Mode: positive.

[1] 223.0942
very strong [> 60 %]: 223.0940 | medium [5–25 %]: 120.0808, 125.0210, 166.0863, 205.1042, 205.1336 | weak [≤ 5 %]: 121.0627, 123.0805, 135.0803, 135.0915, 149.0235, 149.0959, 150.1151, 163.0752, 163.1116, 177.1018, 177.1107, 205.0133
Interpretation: Fragments with one fitting formula: 166.0863 C9H12NO2+, 120.0808 C8H10N+. Commonly read as 120.0808 (phenylalanine immonium), though other structures fit. No formula scored well. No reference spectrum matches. Retention 2.6 min.

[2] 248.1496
very strong [> 60 %]: 113.0961 [C7H13O+] | strong [25–60 %]: 99.0441 [C5H7O2+], 186.1126 [C9H16NO3+], 195.0654, 213.0761 | medium [5–25 %]: 97.0649 [C6H9O+], 111.0806 [C7H11O+], 136.0618, 139.0754 [C8H11O2+], 153.0547 [C8H9O3+], 153.0910 [C9H13O2+], 155.0703 [C8H11O3+], 158.1177 [C8H16NO2+], 160.0757 [C10H10NO+], 195.1016 [C11H15O3+], 213.1118 [C11H17O4+], 230.1152, 230.1530
Interpretation: Ion formula C11H22NO5+; adduct and structure open. This scan alone may not settle the call. Retention 2.8 min.

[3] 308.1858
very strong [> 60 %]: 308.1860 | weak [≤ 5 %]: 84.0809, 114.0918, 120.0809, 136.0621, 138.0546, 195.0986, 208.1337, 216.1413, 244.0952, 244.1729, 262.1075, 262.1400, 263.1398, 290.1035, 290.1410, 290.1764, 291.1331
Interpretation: Tentative composition C17H26NO4+. Retention 2.7 min.

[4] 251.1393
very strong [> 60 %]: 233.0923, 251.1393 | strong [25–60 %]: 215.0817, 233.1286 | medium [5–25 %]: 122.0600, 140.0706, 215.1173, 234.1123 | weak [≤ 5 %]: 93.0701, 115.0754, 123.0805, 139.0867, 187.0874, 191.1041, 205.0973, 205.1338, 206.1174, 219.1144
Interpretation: Ion C13H19N2O3+, likely [M+H]+ of C13H18N2O3; structure open. Retention 2.9 min.

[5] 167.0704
very strong [> 60 %]: 84.9598, 125.0598 [C7H9O2+], 149.0599 [C9H9O2+] | strong [25–60 %]: 93.0699 [C7H9+], 97.0648 [C6H9O+], 109.0648 [C7H9O+], 121.0648 [C8H9O+], 149.1075, 167.0701 [C9H11O3+ precursor] | medium [5–25 %]: 79.0544 [C6H7+], 81.0701 [C6H9+], 91.0542 [C7H7+], 102.9703, 107.0492 [C7H7O+], 107.0855, 111.0805 [C7H11O+], 135.0441 [C8H7O2+], 139.0754 [C8H11O2+]
Interpretation: Ion C9H11O3+, likely [M+H]+ of C9H10O3; structure open. Retention 2.7 min.
Possible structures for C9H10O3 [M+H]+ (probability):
3-phenyllactic acid, O=C(O)C(O)Cc1ccccc1, p=6%
3-[5-(hydroxymethyl)furan-2-yl]-2-methylprop-2-enal, CC(C=O)=Cc1ccc(CO)o1, p=4%
something else, p=90%

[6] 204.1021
very strong [> 60 %]: 109.0648 [C7H9O+], 169.0859 | strong [25–60 %]: 204.1016 [C12H14NO2+ precursor] | medium [5–25 %]: 81.0701 [C6H9+], 111.0441 [C6H7O2+], 118.0651 [C8H8N+], 123.0804, 127.0753 [C7H11O2+], 141.0910, 144.0807 [C10H10N+] | weak [≤ 5 %]: 79.0544, 99.0804, 151.0753, 162.0747, 187.0968
Interpretation: Ion formula C12H14NO2+; adduct and structure open. This scan alone may not settle the call. Retention 2.8 min.

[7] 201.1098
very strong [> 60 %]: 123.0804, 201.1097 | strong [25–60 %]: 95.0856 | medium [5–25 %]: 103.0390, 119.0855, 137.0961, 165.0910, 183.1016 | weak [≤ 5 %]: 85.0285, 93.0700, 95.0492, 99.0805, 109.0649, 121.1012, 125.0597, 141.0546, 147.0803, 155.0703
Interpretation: Tentative composition C6H13N6O2+. This ion alone may not settle the call. Retention 2.6 min.

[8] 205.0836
very strong [> 60 %]: 147.0417 [C7H8NaO2+], 205.0848 [C10H14NaO3+ precursor] | strong [25–60 %]: 110.0682, 170.0893 | medium [5–25 %]: 81.0701 [C6H9+], 83.0493 [C5H7O+], 97.0649 [C6H9O+], 99.0806 [C6H11O+], 109.0649 [C7H9O+], 109.1013 [C8H13+], 124.0839, 146.0602, 147.0805 [C10H11O+], 162.1039, 163.1118, 187.0866, 187.1238, 188.0713
Interpretation: Tentative composition C10H14NaO3+. Retention 2.9 min.

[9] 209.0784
very strong [> 60 %]: 89.0598 [C4H9O2+], 103.0754 [C5H11O2+] | medium [5–25 %]: 109.0648 [C7H9O+], 133.0859, 147.1016, 149.0962, 151.0754 [C9H11O2+], 209.0785 [C9H14NaO4+ precursor] | weak [≤ 5 %]: 99.0440, 107.0854, 121.0860, 131.0855, 152.0819, 163.1225, 167.0817, 178.0611, 191.0819, 191.1187
Interpretation: Tentative composition C9H14NaO4+. Retention 2.8 min.

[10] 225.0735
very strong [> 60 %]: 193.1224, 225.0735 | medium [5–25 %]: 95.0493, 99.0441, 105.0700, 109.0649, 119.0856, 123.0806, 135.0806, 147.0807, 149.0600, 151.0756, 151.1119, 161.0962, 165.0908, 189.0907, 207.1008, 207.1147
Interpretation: Tentative composition C9H14NaO5+. This scan alone may not settle the call. Retention 2.8 min.

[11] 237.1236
very strong [> 60 %]: 237.1238 [C12H17N2O3+ precursor] | strong [25–60 %]: 120.0809 [C8H10N+], 136.0618, 166.0863 [C9H12NO2+], 219.1134 [C12H15N2O2+] | medium [5–25 %]: 115.0754 [C6H11O2+], 121.0761 [C7H9N2+], 123.0805, 162.0411, 179.0813 [C9H11N2O2+], 191.1180 [C11H15N2O+], 205.0974 [C11H13N2O2+], 219.0819, 219.1484, 220.0961 [C12H14NO3+] | weak [≤ 5 %]: 177.0883, 177.1036, 201.1032 [C12H13N2O+]
Interpretation: [M+H]+ of C12H16N2O3; a weak lead is Ala-phe, CC(N)C(=O)NC(Cc1ccccc1)C(=O)O or something close to it. Retention 2.7 min.

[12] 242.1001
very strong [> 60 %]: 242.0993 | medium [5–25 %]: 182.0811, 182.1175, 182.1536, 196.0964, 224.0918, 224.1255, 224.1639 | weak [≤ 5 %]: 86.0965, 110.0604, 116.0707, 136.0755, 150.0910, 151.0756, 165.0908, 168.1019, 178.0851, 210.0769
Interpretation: Tentative composition C9H17NNaO5+. This ion alone may not settle the call. Retention 2.9 min.

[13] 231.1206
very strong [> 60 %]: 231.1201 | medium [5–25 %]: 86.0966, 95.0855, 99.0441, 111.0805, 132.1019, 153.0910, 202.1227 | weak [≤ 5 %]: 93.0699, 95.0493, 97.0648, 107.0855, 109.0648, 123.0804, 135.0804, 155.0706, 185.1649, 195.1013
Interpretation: Fragments with one fitting formula: 155.0706 C8H11O3+, 107.0855 C8H11+, 95.0855 C7H11+, 93.0699 C7H9+, 86.0966 C5H12N+. Commonly read as 86.0966 (leucine or isoleucine immonium), though other structures fit. No formula scored well. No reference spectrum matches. Retention 2.9 min.

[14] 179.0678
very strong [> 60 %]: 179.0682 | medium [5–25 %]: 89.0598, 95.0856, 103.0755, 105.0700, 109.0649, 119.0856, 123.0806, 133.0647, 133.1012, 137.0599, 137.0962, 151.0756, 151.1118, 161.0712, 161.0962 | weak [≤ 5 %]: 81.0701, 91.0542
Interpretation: Tentative composition C8H12NaO3+. Retention 2.9 min.

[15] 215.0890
very strong [> 60 %]: 215.0893 [C8H16NaO5+ precursor] | strong [25–60 %]: 135.1168 | medium [5–25 %]: 79.0544 [C6H7+], 93.0700 [C7H9+], 95.0492 [C6H7O+], 107.0855 [C8H11+], 109.0648 [C7H9O+], 123.0805, 137.0597 [C8H9O2+], 141.0911 [C8H13O2+], 151.0755, 169.0860, 179.0703 | weak [≤ 5 %]: 81.0700 [C6H9+], 95.0856 [C7H11+], 99.0441 [C5H7O2+], 111.0440 [C6H7O2+], 155.0706 [C8H11O3+]
Interpretation: Tentative composition C8H16NaO5+. The call may need more than this one scan. Retention 2.7 min.

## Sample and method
Source given for the study: environmental samples
Acquired on: Q Exactive
Preparation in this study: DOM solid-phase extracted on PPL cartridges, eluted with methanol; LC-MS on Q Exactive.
Setting: water depth 18 m
Extract: PPL solid-phase extraction, methanol
Material: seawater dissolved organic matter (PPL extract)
Project: DOM - Patagonia Fjord
